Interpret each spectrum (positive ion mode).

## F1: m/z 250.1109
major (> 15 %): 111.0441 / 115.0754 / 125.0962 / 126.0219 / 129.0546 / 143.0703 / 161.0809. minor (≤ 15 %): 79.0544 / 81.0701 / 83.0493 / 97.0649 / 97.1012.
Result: C10H20NO4S+; most likely C10H19NO4S as [M+H]+. No structure assigned. Estimated probability 0.81. RT = 5.8 min.
Peaks:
  79.0544 C6H7+
  81.0701 C6H9+
  83.0493 C5H7O+
  97.0649 C6H9O+
  97.1012 C7H13+
  111.0441 C6H7O2+
  115.0754 C6H11O2+
  125.0962 C8H13O+
  126.0219 C2H8NO3S+
  129.0546 C6H9O3+
  143.0703 C7H11O3+
  161.0809 C7H13O4+ loss of C3H7NS

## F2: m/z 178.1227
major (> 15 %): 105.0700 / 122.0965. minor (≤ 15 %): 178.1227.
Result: C11H16NO+; most likely C11H15NO as [M+H]+. No structure assigned. Estimated probability 0.84. RT = 6.0 min.
Ranked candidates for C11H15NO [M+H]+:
  N-Phenethylpropionamide, CCC(=O)NCCc1ccccc1, p=0.31
  not listed, p=0.69
Peaks:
  105.0700 C8H9+ loss of C3H7NO
  122.0965 C8H12N+ loss of C3H4O
  178.1227 C11H16NO+ precursor

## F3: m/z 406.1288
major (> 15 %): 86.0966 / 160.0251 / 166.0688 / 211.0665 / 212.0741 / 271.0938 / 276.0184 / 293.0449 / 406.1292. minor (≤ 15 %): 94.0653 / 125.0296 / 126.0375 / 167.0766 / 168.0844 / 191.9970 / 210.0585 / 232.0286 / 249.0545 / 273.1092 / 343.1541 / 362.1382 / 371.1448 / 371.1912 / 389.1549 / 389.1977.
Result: Fragments with one fitting formula: 94.0653 C6H8N+, 86.0966 C5H12N+. Often a marker: 86.0966 (leucine or isoleucine immonium); isomers are possible. Formula: undetermined. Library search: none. RT = 6.7 min

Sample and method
Source given for the study: environmental samples
Instrument: Q Exactive
Study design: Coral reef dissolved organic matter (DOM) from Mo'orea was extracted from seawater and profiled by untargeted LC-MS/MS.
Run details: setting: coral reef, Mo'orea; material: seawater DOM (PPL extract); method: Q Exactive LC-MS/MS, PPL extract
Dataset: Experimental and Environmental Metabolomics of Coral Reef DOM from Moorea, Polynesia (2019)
